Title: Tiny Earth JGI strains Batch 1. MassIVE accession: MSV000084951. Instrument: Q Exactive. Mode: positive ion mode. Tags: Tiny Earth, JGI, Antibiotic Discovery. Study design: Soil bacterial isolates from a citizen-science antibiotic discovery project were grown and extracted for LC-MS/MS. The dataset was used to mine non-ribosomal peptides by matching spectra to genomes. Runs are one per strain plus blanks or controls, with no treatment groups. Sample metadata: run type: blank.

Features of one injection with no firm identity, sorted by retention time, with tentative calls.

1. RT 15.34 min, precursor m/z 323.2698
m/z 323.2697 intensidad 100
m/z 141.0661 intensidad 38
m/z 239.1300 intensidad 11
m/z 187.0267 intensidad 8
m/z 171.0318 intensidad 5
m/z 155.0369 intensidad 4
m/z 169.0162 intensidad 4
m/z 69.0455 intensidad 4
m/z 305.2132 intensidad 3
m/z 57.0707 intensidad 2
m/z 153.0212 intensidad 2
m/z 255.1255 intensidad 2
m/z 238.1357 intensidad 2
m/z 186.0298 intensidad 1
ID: Low-mass fragments fit 141.0661 C6H9N2O2+, 69.0455 C3H5N2+, 57.0707 C4H9+. Ranked ion formulas (unconfirmed): C19H35N2O2+ (score 0.34, explains 59%). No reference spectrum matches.

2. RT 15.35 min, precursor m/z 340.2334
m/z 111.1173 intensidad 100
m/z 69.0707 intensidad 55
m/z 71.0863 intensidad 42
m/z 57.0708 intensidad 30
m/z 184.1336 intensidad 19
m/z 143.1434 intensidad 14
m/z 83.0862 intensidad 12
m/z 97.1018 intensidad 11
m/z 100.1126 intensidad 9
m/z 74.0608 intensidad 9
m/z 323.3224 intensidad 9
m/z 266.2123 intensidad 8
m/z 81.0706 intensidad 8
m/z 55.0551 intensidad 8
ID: Tentative composition C15H34NO7+. (p = 0.64).
Assigned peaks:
55.0551 C4H7+
57.0708 C4H9+
69.0707 C5H9+
71.0863 C5H11+
81.0706 C6H9+
83.0862 C6H11+
97.1018 C7H13+
111.1173 C8H15+
143.1434 C9H19O+
184.1336 C10H18NO2+

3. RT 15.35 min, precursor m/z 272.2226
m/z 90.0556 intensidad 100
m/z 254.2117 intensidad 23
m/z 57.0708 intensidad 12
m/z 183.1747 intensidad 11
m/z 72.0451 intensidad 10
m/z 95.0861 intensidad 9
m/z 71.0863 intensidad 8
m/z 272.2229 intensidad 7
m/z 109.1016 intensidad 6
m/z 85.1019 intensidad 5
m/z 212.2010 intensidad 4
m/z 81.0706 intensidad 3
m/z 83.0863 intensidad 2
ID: [M+H]+ of C15H29NO3; probably 3-(dodecanoylamino)propanoic acid, CCCCCCCCCCCC(=O)NCCC(=O)O or a near isomer. Likely class: Fatty Acyls. (p = 0.71).
Assigned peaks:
57.0708 C4H9+
71.0863 C5H11+
72.0451 C3H6NO+
85.1019 C6H13+
90.0556 C3H8NO2+
95.0861 C7H11+
109.1016 C8H13+
183.1747 C12H23O+ (C3H7NO2 lost)
254.2117 C15H28NO2+ (H2O lost)
272.2229 precursor
Structure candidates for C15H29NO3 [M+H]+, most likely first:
3-(dodecanoylamino)propanoic acid, CCCCCCCCCCCC(=O)NCCC(=O)O: 0.71
N-Dodecanoyl-N-methylglycine, CCCCCCCCCCCC(=O)N(C)CC(=O)O: 0.03
something else: 0.26
